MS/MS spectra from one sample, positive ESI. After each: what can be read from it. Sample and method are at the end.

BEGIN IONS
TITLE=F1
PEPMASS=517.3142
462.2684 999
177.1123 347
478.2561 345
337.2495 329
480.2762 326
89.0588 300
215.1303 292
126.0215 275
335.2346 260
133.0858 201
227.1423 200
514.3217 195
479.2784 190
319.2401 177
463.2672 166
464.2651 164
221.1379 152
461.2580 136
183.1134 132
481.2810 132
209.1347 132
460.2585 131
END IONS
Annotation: Best ion formula, uncertain: C30H45O7+. Much of the strong signal is not assigned to this ion. Retention time: 3.8 min.

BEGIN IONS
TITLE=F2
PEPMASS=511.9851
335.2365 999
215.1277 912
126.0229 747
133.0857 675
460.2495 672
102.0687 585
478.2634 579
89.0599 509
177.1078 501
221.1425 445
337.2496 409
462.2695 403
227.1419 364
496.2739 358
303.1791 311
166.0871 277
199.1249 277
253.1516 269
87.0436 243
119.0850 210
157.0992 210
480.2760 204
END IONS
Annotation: Fragments with one fitting formula: 133.0857 C6H13O3+, 119.0850 C9H11+, 89.0599 C4H9O2+, 87.0436 C4H7O2+. Possible markers: 133.0857 (polyethylene glycol unit), 89.0599 (polyethylene glycol unit). Retention time: 3.8 min.

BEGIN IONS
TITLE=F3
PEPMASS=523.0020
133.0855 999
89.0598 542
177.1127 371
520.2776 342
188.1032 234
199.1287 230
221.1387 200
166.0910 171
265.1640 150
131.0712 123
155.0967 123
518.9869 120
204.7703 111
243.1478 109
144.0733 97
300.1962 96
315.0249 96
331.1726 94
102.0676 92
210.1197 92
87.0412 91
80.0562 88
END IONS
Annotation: Fragments with one fitting formula: 133.0855 C6H13O3+, 89.0598 C4H9O2+. Possible markers: 133.0855 (polyethylene glycol unit), 89.0598 (polyethylene glycol unit). Retention time: 3.8 min.

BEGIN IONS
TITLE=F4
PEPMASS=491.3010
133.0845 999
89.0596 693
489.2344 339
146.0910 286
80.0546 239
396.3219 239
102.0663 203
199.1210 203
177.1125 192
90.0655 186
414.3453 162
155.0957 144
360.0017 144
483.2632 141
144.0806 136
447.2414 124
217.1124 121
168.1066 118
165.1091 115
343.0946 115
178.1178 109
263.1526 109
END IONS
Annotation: Best ion formula, uncertain: C28H43O7+. A better scan would help confirm this. Much of the strong signal is not assigned to this ion. Retention time: 3.8 min.

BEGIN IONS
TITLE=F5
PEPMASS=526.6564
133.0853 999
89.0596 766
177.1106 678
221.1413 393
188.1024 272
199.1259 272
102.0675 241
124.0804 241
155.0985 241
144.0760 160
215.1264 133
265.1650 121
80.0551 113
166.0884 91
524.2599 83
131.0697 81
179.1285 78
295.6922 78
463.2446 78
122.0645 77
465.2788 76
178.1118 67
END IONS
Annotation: Fragments with one fitting formula: 144.0760 C5H10N3O2+, 89.0596 C4H9O2+. Possible markers: 89.0596 (polyethylene glycol unit). Retention time: 3.8 min.

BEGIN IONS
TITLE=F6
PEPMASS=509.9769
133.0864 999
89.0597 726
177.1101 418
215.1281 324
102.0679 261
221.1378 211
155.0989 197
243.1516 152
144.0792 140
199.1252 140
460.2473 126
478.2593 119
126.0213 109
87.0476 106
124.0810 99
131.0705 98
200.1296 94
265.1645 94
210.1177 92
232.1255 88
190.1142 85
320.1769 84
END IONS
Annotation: Fragments with one fitting formula: 131.0705 C6H11O3+, 89.0597 C4H9O2+. Possible markers: 89.0597 (polyethylene glycol unit). Retention time: 3.8 min.

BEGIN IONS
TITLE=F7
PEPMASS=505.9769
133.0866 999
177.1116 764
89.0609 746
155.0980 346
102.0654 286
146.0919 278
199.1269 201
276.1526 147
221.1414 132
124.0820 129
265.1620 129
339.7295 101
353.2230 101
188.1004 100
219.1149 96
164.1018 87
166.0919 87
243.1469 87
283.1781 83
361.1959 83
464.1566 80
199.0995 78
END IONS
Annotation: Fragments with one fitting formula: 146.0919 C5H12N3O2+, 102.0654 C3H8N3O+. Retention time: 3.8 min.

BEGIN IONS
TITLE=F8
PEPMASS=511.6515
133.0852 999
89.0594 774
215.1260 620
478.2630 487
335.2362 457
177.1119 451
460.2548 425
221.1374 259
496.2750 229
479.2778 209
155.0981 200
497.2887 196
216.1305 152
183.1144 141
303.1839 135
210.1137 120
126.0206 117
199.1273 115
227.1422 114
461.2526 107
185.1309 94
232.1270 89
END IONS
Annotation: Fragments with one fitting formula: 89.0594 C4H9O2+. Possible markers: 89.0594 (polyethylene glycol unit). Retention time: 3.8 min.

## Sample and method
Source: Homo sapiens
MS platform: maXis
Study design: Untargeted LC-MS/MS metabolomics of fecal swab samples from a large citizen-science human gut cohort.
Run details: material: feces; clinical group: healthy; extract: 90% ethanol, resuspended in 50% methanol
Title: AmericanGut3K dataset
